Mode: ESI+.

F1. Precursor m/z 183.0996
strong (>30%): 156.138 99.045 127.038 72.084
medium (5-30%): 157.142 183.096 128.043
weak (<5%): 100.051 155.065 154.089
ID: Best ion formula, uncertain: C10H15O3+. May be an in-source fragment. Observed at 8.6 min.

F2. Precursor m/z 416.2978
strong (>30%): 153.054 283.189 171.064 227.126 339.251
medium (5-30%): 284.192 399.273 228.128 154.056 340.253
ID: Likely formula C22H38O6 ([M+NH4]+, ion C22H42NO6+). (p = 0.81). Observed at 8.3 min.
Peak formulas, by exact mass: m/z 153.054 C8H9O3+; m/z 171.064 C8H11O4+; m/z 227.126 C12H19O4+; m/z 283.189 C16H27O4+; m/z 339.251 C20H35O4+ loss of C2H7NO2; m/z 399.273 C22H39O6+ loss of NH3

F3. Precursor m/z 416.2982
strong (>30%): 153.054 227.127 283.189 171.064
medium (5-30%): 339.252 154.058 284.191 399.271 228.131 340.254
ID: Likely formula C22H38O6 ([M+NH4]+, ion C22H42NO6+). (p = 0.81). Observed at 8.2 min.
Peak formulas, by exact mass: m/z 153.054 C8H9O3+; m/z 171.064 C8H11O4+; m/z 227.127 C12H19O4+; m/z 283.189 C16H27O4+; m/z 339.252 C20H35O4+ loss of C2H7NO2; m/z 399.271 C22H39O6+ loss of NH3

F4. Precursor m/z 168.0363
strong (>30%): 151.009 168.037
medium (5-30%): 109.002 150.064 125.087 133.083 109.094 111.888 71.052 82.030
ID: Neutral losses: NH3 to 151.009. Observed at 8.4 min.

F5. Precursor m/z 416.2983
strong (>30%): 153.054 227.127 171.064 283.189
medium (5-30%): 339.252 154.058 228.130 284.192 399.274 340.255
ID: Likely formula C22H38O6 ([M+NH4]+, ion C22H42NO6+). (p = 0.81). Observed at 8.2 min.
Peak formulas, by exact mass: m/z 153.054 C8H9O3+; m/z 171.064 C8H11O4+; m/z 227.127 C12H19O4+; m/z 283.189 C16H27O4+; m/z 339.252 C20H35O4+ loss of C2H7NO2; m/z 399.274 C22H39O6+ loss of NH3

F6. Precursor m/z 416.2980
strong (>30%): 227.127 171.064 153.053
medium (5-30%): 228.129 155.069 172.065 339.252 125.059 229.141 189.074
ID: Ion formula C22H42NO6+; adduct and structure open. Likely class: Carboxylic acids and derivatives. This scan alone may not settle the call. (p = 0.92). Observed at 8.4 min.
Peak formulas, by exact mass: m/z 125.059 C7H9O2+; m/z 153.053 C8H9O3+; m/z 155.069 C8H11O3+; m/z 171.064 C8H11O4+; m/z 189.074 C8H13O5+; m/z 227.127 C12H19O4+; m/z 229.141 C12H21O4+; m/z 339.252 C20H35O4+ loss of C2H7NO2

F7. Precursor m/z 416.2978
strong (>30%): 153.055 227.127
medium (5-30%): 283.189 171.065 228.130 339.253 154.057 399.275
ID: Likely formula C22H38O6 ([M+NH4]+, ion C22H42NO6+). (p = 0.81). Observed at 8.2 min.
Peak formulas, by exact mass: m/z 153.055 C8H9O3+; m/z 171.065 C8H11O4+; m/z 227.127 C12H19O4+; m/z 283.189 C16H27O4+; m/z 339.253 C20H35O4+ loss of C2H7NO2; m/z 399.275 C22H39O6+ loss of NH3

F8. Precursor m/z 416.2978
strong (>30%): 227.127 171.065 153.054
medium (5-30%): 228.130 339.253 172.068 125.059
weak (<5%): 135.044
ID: Ion formula C22H42NO6+; adduct and structure open. Likely class: Carboxylic acids and derivatives. This scan alone may not settle the call. (p = 0.92). Observed at 8.4 min.
Peak formulas, by exact mass: m/z 125.059 C7H9O2+; m/z 135.044 C8H7O2+; m/z 153.054 C8H9O3+; m/z 171.065 C8H11O4+; m/z 227.127 C12H19O4+; m/z 339.253 C20H35O4+ loss of C2H7NO2

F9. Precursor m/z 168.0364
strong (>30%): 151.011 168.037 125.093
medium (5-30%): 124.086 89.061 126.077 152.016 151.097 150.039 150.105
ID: Neutral losses: NH3 to 151.011. Observed at 8.3 min.

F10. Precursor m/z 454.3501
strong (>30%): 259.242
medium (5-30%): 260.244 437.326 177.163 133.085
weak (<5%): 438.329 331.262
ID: Likely formula C26H44O5 ([M+NH4]+, ion C26H48NO5+). Likely class: Prenol lipids. (p = 0.82). Observed at 8.2 min.
Chance of each structure for C26H44O5 [M+NH4]+: 0.10 CC(C)C1=CC2CCC3C(C)(C(=O)OCCOCCOCCO)CCCC3(C)C2CC1 (in silico); 0.90 none of these
Peak formulas, by exact mass: m/z 177.163 C13H21+; m/z 259.242 C19H31+; m/z 437.326 C26H45O5+ loss of NH3

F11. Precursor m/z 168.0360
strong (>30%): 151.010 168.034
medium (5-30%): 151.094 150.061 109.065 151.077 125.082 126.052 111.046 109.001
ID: Neutral losses: NH3 to 151.010. Observed at 8.3 min.

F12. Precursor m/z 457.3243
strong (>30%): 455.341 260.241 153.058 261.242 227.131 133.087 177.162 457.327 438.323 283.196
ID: Best ion formula, uncertain: C24H45N2O6+. This ion alone may not settle the call. Observed at 8.2 min.

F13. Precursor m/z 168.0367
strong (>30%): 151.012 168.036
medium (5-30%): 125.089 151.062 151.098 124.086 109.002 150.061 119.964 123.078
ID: Formula candidates: C4H7N3NaO3+ (score 0.11, explains 30%). Observed at 8.8 min.

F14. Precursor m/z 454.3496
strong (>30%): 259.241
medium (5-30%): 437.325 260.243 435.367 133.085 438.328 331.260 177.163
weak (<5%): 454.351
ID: Likely formula C26H44O5 ([M+NH4]+, ion C26H48NO5+). Likely class: Prenol lipids. (p = 0.82). Observed at 8.1 min.
Chance of each structure for C26H44O5 [M+NH4]+: 0.10 CC(C)C1=CC2CCC3C(C)(C(=O)OCCOCCOCCO)CCCC3(C)C2CC1 (in silico); 0.90 none of these
Peak formulas, by exact mass: m/z 177.163 C13H21+; m/z 259.241 C19H31+; m/z 437.325 C26H45O5+ loss of NH3; m/z 454.351 C26H48NO5+ precursor

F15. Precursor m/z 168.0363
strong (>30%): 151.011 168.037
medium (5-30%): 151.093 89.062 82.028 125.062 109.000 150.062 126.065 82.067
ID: Formula candidates: C4H7N3NaO3+ (score 0.08, explains 31%). Observed at 8.8 min.

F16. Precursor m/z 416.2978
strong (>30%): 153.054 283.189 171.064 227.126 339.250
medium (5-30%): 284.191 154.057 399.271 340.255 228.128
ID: Likely formula C22H38O6 ([M+NH4]+, ion C22H42NO6+). (p = 0.81). Observed at 8.3 min.
Peak formulas, by exact mass: m/z 153.054 C8H9O3+; m/z 171.064 C8H11O4+; m/z 227.126 C12H19O4+; m/z 283.189 C16H27O4+; m/z 339.250 C20H35O4+ loss of C2H7NO2; m/z 399.271 C22H39O6+ loss of NH3

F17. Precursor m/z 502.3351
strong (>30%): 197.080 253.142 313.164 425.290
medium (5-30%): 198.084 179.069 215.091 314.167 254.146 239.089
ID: Formula candidates: C24H49NNaO8+ (score 0.21, explains 100%). Observed at 8.4 min.

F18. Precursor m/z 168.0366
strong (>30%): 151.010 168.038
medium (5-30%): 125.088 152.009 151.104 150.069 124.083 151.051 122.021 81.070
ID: Neutral losses: NH3 to 151.010. Observed at 8.7 min.

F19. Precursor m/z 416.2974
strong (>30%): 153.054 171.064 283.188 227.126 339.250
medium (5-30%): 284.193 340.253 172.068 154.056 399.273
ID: Likely formula C22H38O6 ([M+NH4]+, ion C22H42NO6+). (p = 0.81). Observed at 8.3 min.
Peak formulas, by exact mass: m/z 153.054 C8H9O3+; m/z 171.064 C8H11O4+; m/z 227.126 C12H19O4+; m/z 283.188 C16H27O4+; m/z 339.250 C20H35O4+ loss of C2H7NO2; m/z 399.273 C22H39O6+ loss of NH3

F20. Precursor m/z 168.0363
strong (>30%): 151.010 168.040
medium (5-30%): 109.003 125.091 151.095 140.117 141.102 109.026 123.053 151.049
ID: Neutral losses: NH3 to 151.010. Formula candidates: C4H7N3NaO3+ (score 0.11, explains 33%). Observed at 8.7 min.

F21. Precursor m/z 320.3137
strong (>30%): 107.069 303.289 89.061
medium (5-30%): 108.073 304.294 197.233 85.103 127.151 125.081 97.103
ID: [M+NH4]+ of C18H38O3; a weak lead is 2-(2-tetradecoxyethoxy)ethanol, CCCCCCCCCCCCCCOCCOCCO or something close to it. (p = 0.57). Observed at 8.2 min.
Chance of each structure for C18H38O3 [M+NH4]+: 0.57 2-(2-tetradecoxyethoxy)ethanol, CCCCCCCCCCCCCCOCCOCCO; 0.43 none of these
Peak formulas, by exact mass: m/z 107.069 C4H11O3+; m/z 303.289 C18H39O3+ loss of NH3

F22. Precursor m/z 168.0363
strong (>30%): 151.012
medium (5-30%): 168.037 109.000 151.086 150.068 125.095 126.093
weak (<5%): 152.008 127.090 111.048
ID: Formula candidates: C4H7N3NaO3+ (score 0.20, explains 40%). Observed at 8.3 min.

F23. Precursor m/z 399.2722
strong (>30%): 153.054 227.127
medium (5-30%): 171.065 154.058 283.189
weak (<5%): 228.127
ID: Best ion formula, uncertain: C22H39O6+. This ion alone may not settle the call. (p = 0.78). Observed at 8.2 min.
Peak formulas, by exact mass: m/z 153.054 C8H9O3+; m/z 171.065 C8H11O4+; m/z 227.127 C12H19O4+; m/z 283.189 C16H27O4+

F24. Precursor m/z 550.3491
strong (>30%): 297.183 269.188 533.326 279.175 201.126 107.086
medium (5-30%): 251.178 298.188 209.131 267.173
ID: Neutral losses: NH3 to 533.326. Formula candidates: C29H48N3O7+ (score 0.72, explains 93%); C27H53NO8P+ (score 0.16, explains 97%); C26H52N3O7S+ (score 0.08, explains 100%). Under C29H48N3O7+: peaks explained: 533.326 C29H45N2O7+, 279.175 C20H23O+, 209.131 C16H17+, 201.126 C14H17O+, 107.086 C8H11+. Observed at 8.8 min.

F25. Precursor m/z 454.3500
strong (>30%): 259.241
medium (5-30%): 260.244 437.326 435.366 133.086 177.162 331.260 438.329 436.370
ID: Likely formula C26H44O5 ([M+NH4]+, ion C26H48NO5+). Likely class: Prenol lipids. (p = 0.82). Observed at 8.1 min.
Chance of each structure for C26H44O5 [M+NH4]+: 0.10 CC(C)C1=CC2CCC3C(C)(C(=O)OCCOCCOCCO)CCCC3(C)C2CC1 (in silico); 0.90 none of these
Peak formulas, by exact mass: m/z 177.162 C13H21+; m/z 259.241 C19H31+; m/z 437.326 C26H45O5+ loss of NH3

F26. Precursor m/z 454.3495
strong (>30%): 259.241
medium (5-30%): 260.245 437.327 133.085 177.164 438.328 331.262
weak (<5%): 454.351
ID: Likely formula C26H44O5 ([M+NH4]+, ion C26H48NO5+). Likely class: Prenol lipids. (p = 0.82). Observed at 8.2 min.
Chance of each structure for C26H44O5 [M+NH4]+: 0.10 CC(C)C1=CC2CCC3C(C)(C(=O)OCCOCCOCCO)CCCC3(C)C2CC1 (in silico); 0.90 none of these
Peak formulas, by exact mass: m/z 177.164 C13H21+; m/z 259.241 C19H31+; m/z 437.327 C26H45O5+ loss of NH3; m/z 454.351 C26H48NO5+ precursor

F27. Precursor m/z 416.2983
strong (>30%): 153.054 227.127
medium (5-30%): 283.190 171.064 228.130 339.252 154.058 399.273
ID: Likely formula C22H38O6 ([M+NH4]+, ion C22H42NO6+). (p = 0.81). Observed at 8.2 min.
Peak formulas, by exact mass: m/z 153.054 C8H9O3+; m/z 171.064 C8H11O4+; m/z 227.127 C12H19O4+; m/z 283.190 C16H27O4+; m/z 339.252 C20H35O4+ loss of C2H7NO2; m/z 399.273 C22H39O6+ loss of NH3

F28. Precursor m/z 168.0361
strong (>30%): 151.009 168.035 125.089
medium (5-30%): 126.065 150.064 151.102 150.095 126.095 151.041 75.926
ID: Neutral losses: NH3 to 151.009. Observed at 8.4 min.

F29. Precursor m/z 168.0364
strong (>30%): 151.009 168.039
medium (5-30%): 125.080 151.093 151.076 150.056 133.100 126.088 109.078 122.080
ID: Neutral losses: NH3 to 151.009. Observed at 8.4 min.

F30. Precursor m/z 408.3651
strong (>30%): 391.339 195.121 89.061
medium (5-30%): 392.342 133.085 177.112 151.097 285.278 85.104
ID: [M+NH4]+ of C22H46O5; a weak lead is 2-[2-[2-(2-tetradecoxyethoxy)ethoxy]ethoxy]ethanol, CCCCCCCCCCCCCCOCCOCCOCCOCCO or something close to it. Likely class: Organooxygen compounds. (p = 0.62). Observed at 8.1 min.
Chance of each structure for C22H46O5 [M+NH4]+: 0.62 2-[2-[2-(2-tetradecoxyethoxy)ethoxy]ethoxy]ethanol, CCCCCCCCCCCCCCOCCOCCOCCOCCO; 0.38 none of these
Peak formulas, by exact mass: m/z 151.097 C6H15O4+; m/z 195.121 C8H19O5+; m/z 391.339 C22H47O5+ loss of NH3

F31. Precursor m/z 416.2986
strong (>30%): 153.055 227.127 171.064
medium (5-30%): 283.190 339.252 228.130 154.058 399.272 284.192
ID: Likely formula C22H38O6 ([M+NH4]+, ion C22H42NO6+). (p = 0.81). Observed at 8.2 min.
Peak formulas, by exact mass: m/z 153.055 C8H9O3+; m/z 171.064 C8H11O4+; m/z 227.127 C12H19O4+; m/z 283.190 C16H27O4+; m/z 339.252 C20H35O4+ loss of C2H7NO2; m/z 399.272 C22H39O6+ loss of NH3

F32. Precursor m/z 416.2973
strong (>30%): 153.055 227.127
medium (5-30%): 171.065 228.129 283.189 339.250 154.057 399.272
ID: Likely formula C22H38O6 ([M+NH4]+, ion C22H42NO6+). (p = 0.81). Observed at 8.2 min.
Peak formulas, by exact mass: m/z 153.055 C8H9O3+; m/z 171.065 C8H11O4+; m/z 227.127 C12H19O4+; m/z 283.189 C16H27O4+; m/z 339.250 C20H35O4+ loss of C2H7NO2; m/z 399.272 C22H39O6+ loss of NH3

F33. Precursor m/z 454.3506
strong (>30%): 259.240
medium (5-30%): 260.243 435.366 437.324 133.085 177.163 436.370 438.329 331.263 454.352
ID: Likely formula C26H44O5 ([M+NH4]+, ion C26H48NO5+). Likely class: Prenol lipids. (p = 0.82). Observed at 8.1 min.
Chance of each structure for C26H44O5 [M+NH4]+: 0.10 CC(C)C1=CC2CCC3C(C)(C(=O)OCCOCCOCCO)CCCC3(C)C2CC1 (in silico); 0.90 none of these
Peak formulas, by exact mass: m/z 177.163 C13H21+; m/z 259.240 C19H31+; m/z 437.324 C26H45O5+ loss of NH3; m/z 454.352 C26H48NO5+ precursor

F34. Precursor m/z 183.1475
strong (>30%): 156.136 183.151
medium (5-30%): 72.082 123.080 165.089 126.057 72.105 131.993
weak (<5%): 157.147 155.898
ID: Likely formula C10H18N2O ([M+H]+, ion C10H19N2O+). This scan alone may not settle the call. (p = 0.92). Observed at 8.3 min.
Chance of each structure: 0.07 N-(1-cyano-2-methylpropyl)-3-methylbutanamide, CC(C)CC(=O)NC(C#N)C(C)C as [M+H]+; 0.04 Valrocemide, CCCC(CCC)C(=O)NCC(N)=O as [M+H-H2O]+; 0.03 N-(1-cyano-2-methylpropyl)-2,2-dimethylpropanamide, CC(C)C(C#N)NC(=O)C(C)(C)C as [M+H]+; 0.86 none of these
Peak formulas, by exact mass: m/z 72.082 C4H10N+; m/z 123.080 C8H11O+ loss of C2H8N2; m/z 156.136 C9H18NO+ loss of HCN

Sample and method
Source: Euphorbia fiherenensis
Instrument: Maxis II q-TOF
Preparation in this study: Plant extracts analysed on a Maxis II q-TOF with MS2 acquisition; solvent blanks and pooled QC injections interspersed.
Run details: material: trunk
Project: Various plant parts
